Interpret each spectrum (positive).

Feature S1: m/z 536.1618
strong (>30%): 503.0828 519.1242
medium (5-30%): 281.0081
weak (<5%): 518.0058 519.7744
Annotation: Likely siloxane background ion. This scan alone may not settle the call. Estimated probability 0.93. RT 5.6 min.

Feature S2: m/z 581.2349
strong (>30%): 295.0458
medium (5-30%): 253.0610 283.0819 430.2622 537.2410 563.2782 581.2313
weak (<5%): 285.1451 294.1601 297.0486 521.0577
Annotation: Best ion formula, uncertain: C33H33N4O6+. This scan alone may not settle the call. Estimated probability 0.73. RT 5.7 min.
Annotated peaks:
  295.0458 = C16H9NO5+•
  581.2313 = C33H33N4O6+ precursor

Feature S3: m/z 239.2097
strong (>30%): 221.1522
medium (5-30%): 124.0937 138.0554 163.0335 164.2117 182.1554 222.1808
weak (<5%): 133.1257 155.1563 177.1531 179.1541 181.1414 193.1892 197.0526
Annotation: Composition C14H27N2O+; not identified further. This scan alone may not settle the call. Some main peaks are unassigned, so the spectrum may be mixed. RT 5.8 min.

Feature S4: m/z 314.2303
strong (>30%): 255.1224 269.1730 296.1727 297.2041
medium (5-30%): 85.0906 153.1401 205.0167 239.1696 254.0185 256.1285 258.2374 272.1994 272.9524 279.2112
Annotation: Best ion formula, uncertain: C17H32NO4+. Some main peaks are unassigned, so the spectrum may be mixed. RT 5.8 min.

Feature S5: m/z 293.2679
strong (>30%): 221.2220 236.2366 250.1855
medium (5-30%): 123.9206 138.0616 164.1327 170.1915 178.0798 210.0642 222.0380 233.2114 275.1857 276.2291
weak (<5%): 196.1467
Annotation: Composition C17H33N4+; not identified further. This scan alone may not settle the call. Some main peaks are unassigned, so the spectrum may be mixed. RT 6.0 min.

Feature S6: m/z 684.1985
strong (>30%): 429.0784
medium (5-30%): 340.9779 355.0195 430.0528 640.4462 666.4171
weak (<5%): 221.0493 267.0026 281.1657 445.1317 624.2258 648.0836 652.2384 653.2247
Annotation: Likely siloxane background ion. This scan alone may not settle the call. Estimated probability 0.93. RT 6.0 min.

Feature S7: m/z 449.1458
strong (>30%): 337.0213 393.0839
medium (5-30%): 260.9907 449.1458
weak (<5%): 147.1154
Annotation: Precursor loses C4H8 to 393.0839. Formula candidates: C20H25N4O6S+, score 0.09. RT 6.0 min.

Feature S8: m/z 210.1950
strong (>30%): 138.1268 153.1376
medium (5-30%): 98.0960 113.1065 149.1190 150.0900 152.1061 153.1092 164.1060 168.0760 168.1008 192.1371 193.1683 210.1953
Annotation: Likely formula C12H23N3 ([M+H]+, ion C12H24N3+). Estimated probability 0.84. RT 6.0 min.
Annotated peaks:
  98.0960 = C6H12N+
  113.1065 = C6H13N2+
  138.1268 = C9H16N+
  149.1190 = C10H15N+•
  153.1376 = C9H17N2+
  193.1683 = C12H21N2+
  210.1953 = C12H24N3+ precursor

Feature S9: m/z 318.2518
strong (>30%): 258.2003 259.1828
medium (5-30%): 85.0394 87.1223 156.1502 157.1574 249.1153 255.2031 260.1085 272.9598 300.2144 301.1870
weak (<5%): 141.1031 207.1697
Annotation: By mass alone: 157.1574 C10H21O+, 85.0394 C3H5N2O+. RT 6.1 min.

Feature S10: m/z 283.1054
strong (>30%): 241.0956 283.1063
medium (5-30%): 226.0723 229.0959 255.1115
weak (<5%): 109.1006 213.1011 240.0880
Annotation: Best ion formula, uncertain: C16H15N2O3+. This spectrum alone may not be enough to confirm it. Estimated probability 0.74. RT 6.1 min.
Annotated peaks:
  229.0959 = C13H13N2O2+
  241.0956 = C14H13N2O2+
  255.1115 = C15H15N2O2+
  283.1063 = C16H15N2O3+ precursor

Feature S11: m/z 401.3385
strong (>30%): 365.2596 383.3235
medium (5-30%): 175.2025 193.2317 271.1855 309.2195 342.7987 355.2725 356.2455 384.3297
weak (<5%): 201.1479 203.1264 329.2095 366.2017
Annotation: Best ion formula, uncertain: C27H45O2+. This spectrum alone may not be enough to confirm it. RT 6.2 min.

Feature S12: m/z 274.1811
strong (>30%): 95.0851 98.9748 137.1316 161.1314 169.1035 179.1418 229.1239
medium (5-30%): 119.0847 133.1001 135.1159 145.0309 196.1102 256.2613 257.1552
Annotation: Precursor loses NH3 to 257.1552, C2H7N to 229.1239. Formula candidates: C14H28NO2S+, score 0.88. If right, neutral C14H27NO2S, [M+H]+. If C14H28NO2S+: fragment formulas: 257.1552 C14H25O2S+, 229.1239 C12H21O2S+, 179.1418 C12H19O+, 169.1035 C10H17S+, 161.1314 C12H17+, 145.0309 C6H9O2S+, 137.1316 C10H17+, 135.1159 C10H15+, 133.1001 C10H13+, 119.0847 C9H11+, 95.0851 C7H11+. RT 6.2 min.

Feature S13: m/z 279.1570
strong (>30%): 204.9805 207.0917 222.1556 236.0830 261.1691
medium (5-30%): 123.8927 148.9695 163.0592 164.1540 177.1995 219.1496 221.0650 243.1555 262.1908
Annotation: Best ion formula, uncertain: C16H23O4+. This scan alone may not settle the call. Some main peaks are unassigned, so the spectrum may be mixed. RT 6.3 min.

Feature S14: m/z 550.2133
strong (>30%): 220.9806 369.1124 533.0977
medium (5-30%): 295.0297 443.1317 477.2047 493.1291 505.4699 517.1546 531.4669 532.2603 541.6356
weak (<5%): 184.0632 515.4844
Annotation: Likely siloxane background ion. This scan alone may not settle the call. Estimated probability 0.93. RT 6.4 min.

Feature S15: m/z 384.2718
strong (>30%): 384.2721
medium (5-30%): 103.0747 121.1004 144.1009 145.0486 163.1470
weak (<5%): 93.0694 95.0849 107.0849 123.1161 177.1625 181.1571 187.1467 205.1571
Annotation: Best ion formula, uncertain: C21H38NO5+. This scan alone may not settle the call. Estimated probability 0.73. RT 6.4 min.
Annotated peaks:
  93.0694 = C7H9+
  95.0849 = C7H11+
  103.0747 = C5H11O2+
  107.0849 = C8H11+
  121.1004 = C9H13+
  123.1161 = C9H15+
  144.1009 = C7H14NO2+
  145.0486 = C6H9O4+
  163.1470 = C12H19+
  177.1625 = C13H21+
  181.1571 = C12H21O+
  187.1467 = C14H19+
  205.1571 = C14H21O+
  384.2721 = C21H38NO5+ precursor

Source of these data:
Source: Mus musculus
Strain: C57BL/6J
Material: lung
Method: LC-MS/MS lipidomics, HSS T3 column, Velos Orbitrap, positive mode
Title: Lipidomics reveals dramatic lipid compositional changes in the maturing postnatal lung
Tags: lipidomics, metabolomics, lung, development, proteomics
